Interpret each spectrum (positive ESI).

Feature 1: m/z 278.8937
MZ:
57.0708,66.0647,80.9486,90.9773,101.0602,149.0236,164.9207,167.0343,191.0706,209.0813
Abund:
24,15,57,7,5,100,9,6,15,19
Low-mass fragments fit 57.0708 C4H9+. No formula scored well. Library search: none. The spectrum may be mixed. Retention 0.3 min. Collision energy 27.5.

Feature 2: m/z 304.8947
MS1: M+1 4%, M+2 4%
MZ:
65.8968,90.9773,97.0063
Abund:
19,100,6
Reads as inorganic or metal-containing ion. (p = 0.65). Retention 0.4 min. Collision energy 27.5.

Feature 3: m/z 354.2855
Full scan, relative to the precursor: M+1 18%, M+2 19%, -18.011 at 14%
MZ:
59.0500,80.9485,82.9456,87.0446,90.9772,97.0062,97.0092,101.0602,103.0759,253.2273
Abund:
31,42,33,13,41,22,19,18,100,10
[M+NH4]+ of C17H36O6; best candidate, uncertain: CCCCOCCOCCOCOCCOCCOCCCC. (p = 0.58). Retention 0.7 min. Collision energy 27.5.
Possible structures for C17H36O6 [M+NH4]+ (probability): CCCCOCCOCCOCOCCOCCOCCCC (0.58); none of these (0.42)
Fragment ions: 103.0759 C5H11O2+; 101.0602 C5H9O2+; 87.0446 C4H7O2+; 59.0500 C3H7O+

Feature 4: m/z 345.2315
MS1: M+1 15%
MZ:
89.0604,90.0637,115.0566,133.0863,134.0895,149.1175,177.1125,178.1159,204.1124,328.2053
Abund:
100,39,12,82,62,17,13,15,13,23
[M+NH4]+ of C14H30O8, probably heptaethylene glycol, OCCOCCOCCOCCOCCOCCOCCO. What was isolated is the M+1 isotope of that ion. (p = 0.89). Retention 0.8 min. Collision energy 27.5.

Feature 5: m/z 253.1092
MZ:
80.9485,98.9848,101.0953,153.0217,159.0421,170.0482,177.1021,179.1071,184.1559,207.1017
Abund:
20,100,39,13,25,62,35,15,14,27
Reads as multiply charged ion. This ion alone may not settle the call. (p = 0.90) The spectrum may be mixed. Retention 1.0 min. Collision energy 27.5.

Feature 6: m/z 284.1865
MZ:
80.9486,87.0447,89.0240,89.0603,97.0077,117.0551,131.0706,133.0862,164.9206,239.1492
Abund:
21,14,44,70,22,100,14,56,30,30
Ion formula probably C15H26NO4+. The call may need more than this one scan. (p = 0.60) The spectrum may be mixed. Retention 1.0 min. Collision energy 27.5.
Fragment ions: 131.0706 C6H11O3+; 117.0551 C5H9O3+; 89.0240 C3H5O3+; 87.0447 C4H7O2+

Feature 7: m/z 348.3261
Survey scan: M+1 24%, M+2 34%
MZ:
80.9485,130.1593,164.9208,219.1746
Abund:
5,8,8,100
Ranked ion formulas (unconfirmed): C23H42NO+, score 0.72. The first would be C23H41NO as [M+H]+. Under C23H42NO+: peaks explained: 219.1746 C15H23O+, 130.1593 C8H20N+. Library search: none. Retention 1.0 min. Collision energy 27.5.

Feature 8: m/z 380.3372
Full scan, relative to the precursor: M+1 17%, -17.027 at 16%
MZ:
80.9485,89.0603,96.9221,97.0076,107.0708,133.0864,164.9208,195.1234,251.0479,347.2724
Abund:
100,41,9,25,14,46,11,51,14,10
The ion is C20H46NO5+. (p = 0.96). Retention 1.1 min. Collision energy 27.5.
Fragment ions: 195.1234 C8H19O5+; 107.0708 C4H11O3+

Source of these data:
Sample origin: Homo sapiens
Acquired on: Thermo Q Exactive Orbitrap
Sample metadata: method: hexane phase; reversed phase C18; positive mode; material: Adipocyte spheroids; treatment: adipogenic differentiation cocktail; extract: hexane phase; time: day 12; strain: TERT-hWA
Project: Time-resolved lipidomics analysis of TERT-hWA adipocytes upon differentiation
